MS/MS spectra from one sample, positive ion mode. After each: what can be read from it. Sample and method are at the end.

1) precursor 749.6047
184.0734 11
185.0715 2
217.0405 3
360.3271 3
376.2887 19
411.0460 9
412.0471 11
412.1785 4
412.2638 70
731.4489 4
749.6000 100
Ranked ion formulas (unconfirmed): C44H81N2O7+ (score 0.13, explains 91%). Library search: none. Eluted at 273 s.

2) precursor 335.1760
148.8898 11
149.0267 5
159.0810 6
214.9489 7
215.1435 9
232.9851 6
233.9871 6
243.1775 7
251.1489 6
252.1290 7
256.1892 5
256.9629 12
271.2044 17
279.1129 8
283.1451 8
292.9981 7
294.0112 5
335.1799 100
Mass differences fit C4H8 to 279.1129. Formula: undetermined. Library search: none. Eluted at 277 s.

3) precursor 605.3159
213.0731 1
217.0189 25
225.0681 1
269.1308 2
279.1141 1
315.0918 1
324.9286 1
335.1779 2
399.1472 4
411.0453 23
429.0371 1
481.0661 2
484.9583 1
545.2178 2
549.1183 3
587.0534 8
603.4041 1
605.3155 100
[M+H]+ of C33H50O6P2; best candidate, uncertain: Bis (2,4-di-tert-butylphenyl) pentaerythritol diphosphite, CC(C)(C)c1ccc(OP2OCC3(CO2)COP(Oc2ccc(C(C)(C)C)cc2C(C)(C)C)OC3)c(C(C)(C)C)c1. Eluted at 278 s.

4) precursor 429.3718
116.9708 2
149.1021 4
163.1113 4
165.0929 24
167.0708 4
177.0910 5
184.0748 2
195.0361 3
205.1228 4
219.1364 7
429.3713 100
Best ion formula, uncertain: C29H49O2+. Eluted at 281 s.

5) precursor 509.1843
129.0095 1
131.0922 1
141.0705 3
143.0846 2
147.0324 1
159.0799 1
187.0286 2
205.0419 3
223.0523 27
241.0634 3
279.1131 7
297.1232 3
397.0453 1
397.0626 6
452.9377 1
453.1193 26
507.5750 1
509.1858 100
Likely metal adduct ion. Eluted at 284 s.

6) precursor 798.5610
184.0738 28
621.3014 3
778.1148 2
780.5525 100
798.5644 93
Probably PC 36:4;O, C44H80NO9P, as [M+H]+. A better scan would help confirm this. Eluted at 286 s.
Peaks:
184.0738 C5H15NO4P+
780.5525 C44H79NO8P+
798.5644 C44H81NO9P+ (precursor)

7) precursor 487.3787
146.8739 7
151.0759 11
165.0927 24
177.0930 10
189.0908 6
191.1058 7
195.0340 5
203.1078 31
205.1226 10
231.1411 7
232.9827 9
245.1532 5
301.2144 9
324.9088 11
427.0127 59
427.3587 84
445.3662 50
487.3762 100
Best ion formula, uncertain: C31H51O4+. Eluted at 290 s.
Peaks:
151.0759 C9H11O2+
189.0908 C12H13O2+
203.1078 C13H15O2+
205.1226 C13H17O2+
245.1532 C16H21O2+
427.3587 C29H47O2+
445.3662 C29H49O3+
487.3762 C31H51O4+ (precursor)

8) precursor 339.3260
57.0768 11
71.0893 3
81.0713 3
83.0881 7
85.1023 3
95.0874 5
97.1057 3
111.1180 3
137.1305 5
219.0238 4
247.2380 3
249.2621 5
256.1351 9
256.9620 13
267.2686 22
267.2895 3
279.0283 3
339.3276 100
Composition C22H43O2+; not identified further. Eluted at 294 s.

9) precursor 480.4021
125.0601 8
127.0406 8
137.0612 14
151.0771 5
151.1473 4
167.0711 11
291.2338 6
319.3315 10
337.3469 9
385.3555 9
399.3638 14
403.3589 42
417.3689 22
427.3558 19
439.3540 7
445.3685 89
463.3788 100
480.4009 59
Mass differences fit NH3 to 463.3788. Ranked ion formulas (unconfirmed): C29H54NO4+ (score 0.61, explains 64%); C27H55NNaO4+ (score 0.09, explains 65%). Assuming C29H54NO4+: assigned ions: 463.3788 C29H51O4+, 445.3685 C29H49O3+, 427.3558 C29H47O2+, 403.3589 C27H47O2+, 399.3638 C28H47O+, 337.3469 C23H45O+, 291.2338 C19H31O2+, 167.0711 C9H11O3+, 125.0601 C7H9O2+. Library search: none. Eluted at 295 s.

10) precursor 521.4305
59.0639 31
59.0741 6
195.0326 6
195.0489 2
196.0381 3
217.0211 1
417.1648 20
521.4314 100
Composition C31H57N2O4+; not identified further. Another ion of the same compound would help confirm this. Eluted at 295 s.

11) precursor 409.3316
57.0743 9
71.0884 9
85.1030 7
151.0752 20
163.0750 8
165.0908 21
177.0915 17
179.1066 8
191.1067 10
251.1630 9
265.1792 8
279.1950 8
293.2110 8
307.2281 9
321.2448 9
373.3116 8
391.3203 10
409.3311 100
Best ion formula, uncertain: C25H45O4+. A better scan would help confirm this. Eluted at 297 s.
Peaks:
151.0752 C9H11O2+
163.0750 C10H11O2+
165.0908 C10H13O2+
177.0915 C11H13O2+
179.1066 C11H15O2+
191.1067 C12H15O2+
265.1792 C16H25O3+
279.1950 C17H27O3+
293.2110 C18H29O3+
307.2281 C19H31O3+
321.2448 C20H33O3+
373.3116 C25H41O2+
391.3203 C25H43O3+
409.3311 C25H45O4+ (precursor)

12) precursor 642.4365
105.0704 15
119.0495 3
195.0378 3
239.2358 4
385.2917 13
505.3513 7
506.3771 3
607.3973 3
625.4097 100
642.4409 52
Best ion formula, uncertain: C38H60NO7+. Eluted at 298 s.
Peaks:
105.0704 C8H9+
505.3513 C30H49O6+
625.4097 C38H57O7+
642.4409 C38H60NO7+ (precursor)
Possible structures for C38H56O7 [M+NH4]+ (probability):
0.10 CCCCCCCCCCCCCCCC(=O)OCC(O)C1OC(c2ccc(C)cc2)OC2COC(c3ccc(C)cc3)OC21 (in silico)
0.90 other

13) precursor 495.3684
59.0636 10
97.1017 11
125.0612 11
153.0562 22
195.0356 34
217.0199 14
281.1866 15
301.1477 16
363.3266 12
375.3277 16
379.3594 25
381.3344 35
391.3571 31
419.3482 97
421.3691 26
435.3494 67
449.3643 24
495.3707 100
Best ion formula, uncertain: C29H51O6+. Eluted at 300 s.

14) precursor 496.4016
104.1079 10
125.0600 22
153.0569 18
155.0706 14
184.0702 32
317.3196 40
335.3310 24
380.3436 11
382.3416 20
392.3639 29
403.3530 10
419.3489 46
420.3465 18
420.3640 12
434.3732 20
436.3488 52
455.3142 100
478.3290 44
By mass alone: 104.1079 C5H14NO+. Formula: undetermined. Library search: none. Eluted at 300 s.

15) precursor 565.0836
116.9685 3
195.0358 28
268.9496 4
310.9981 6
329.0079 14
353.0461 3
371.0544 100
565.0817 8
Ranked ion formulas (unconfirmed): C16H27N2O16P2+ (score 0.22, explains 94%). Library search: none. Eluted at 301 s.

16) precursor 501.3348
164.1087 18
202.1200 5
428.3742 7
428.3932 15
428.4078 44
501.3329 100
Best ion formula, uncertain: C29H50KO4+. Another ion of the same compound would help confirm this. Eluted at 302 s.

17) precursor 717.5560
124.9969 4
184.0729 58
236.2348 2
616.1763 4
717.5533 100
Likely formula C39H77N2O7P ([M+H]+, ion C39H78N2O7P+). Eluted at 303 s.
Peaks:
184.0729 C5H15NO4P+
717.5533 C39H78N2O7P+ (precursor)

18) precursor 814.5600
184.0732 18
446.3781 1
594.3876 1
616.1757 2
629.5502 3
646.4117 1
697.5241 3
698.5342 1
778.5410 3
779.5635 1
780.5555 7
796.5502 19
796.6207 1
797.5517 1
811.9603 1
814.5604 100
Best ion formula, uncertain: C44H81NO10P+. Likely class: Glycerophospholipids. Eluted at 305 s.
Peaks:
184.0732 C5H15NO4P+
629.5502 C41H73O4+
646.4117 C33H61NO9P+
778.5410 C44H77NO8P+
796.5502 C44H79NO9P+
814.5604 C44H81NO10P+ (precursor)

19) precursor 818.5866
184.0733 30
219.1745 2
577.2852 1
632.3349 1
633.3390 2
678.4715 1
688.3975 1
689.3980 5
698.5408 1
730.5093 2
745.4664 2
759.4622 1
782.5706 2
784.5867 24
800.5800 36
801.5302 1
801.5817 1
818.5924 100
A weak lead: PC 36:2;O2, C44H84NO10P, [M+H]+. Eluted at 306 s.
Peaks:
184.0733 C5H15NO4P+
219.1745 C15H23O+
782.5706 C44H81NO8P+
800.5800 C44H83NO9P+
818.5924 C44H85NO10P+ (precursor)

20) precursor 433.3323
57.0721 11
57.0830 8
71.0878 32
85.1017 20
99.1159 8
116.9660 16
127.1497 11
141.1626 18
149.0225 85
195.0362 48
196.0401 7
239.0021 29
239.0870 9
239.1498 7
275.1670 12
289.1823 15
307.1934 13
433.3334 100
Composition C27H45O4+; not identified further. A better scan would help confirm this. Eluted at 306 s.

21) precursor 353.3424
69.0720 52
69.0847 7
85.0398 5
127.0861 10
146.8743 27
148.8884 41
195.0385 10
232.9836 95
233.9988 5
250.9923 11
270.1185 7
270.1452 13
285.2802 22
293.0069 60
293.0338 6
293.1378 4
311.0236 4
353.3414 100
Mass differences fit C5H8 to 285.2802. By mass alone: 85.0398 C3H5N2O+. Formula: undetermined. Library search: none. Eluted at 309 s.

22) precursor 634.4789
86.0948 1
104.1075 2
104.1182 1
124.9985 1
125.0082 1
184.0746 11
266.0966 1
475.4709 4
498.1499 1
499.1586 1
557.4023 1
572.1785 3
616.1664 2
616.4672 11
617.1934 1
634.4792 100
[M+H]+ of LPC 26:1, C34H68NO7P. Eluted at 310 s.

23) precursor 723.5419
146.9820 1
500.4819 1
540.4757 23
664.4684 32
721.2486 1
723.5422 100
A weak lead: SM 34:2;O2, C39H77N2O6P, [M+Na]+. Eluted at 315 s.
Peaks:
664.4684 C36H68NNaO6P+
723.5422 C39H77N2NaO6P+ (precursor)

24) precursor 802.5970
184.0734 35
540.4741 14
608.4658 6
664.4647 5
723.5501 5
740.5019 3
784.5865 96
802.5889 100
Probably PC 36:2;O, C44H84NO9P, as [M+H]+. A better scan would help confirm this. Eluted at 315 s.
Peaks:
184.0734 C5H15NO4P+
608.4658 C32H67NO7P+
784.5865 C44H83NO8P+
802.5889 C44H85NO9P+ (precursor)

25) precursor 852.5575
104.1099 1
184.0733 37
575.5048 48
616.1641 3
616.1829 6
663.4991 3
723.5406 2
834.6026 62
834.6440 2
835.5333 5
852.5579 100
Best ion formula, uncertain: C43H83NO13P+. Another ion of the same compound would help confirm this. Eluted at 318 s.
Peaks:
184.0733 C5H15NO4P+
575.5048 C37H67O4+
663.4991 C36H72O8P+
835.5333 C43H80O13P+
852.5579 C43H83NO13P+ (precursor)

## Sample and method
Study organism: Homo sapiens/Rattus norvegicus
This injection: method: QTOF positive mode
Title: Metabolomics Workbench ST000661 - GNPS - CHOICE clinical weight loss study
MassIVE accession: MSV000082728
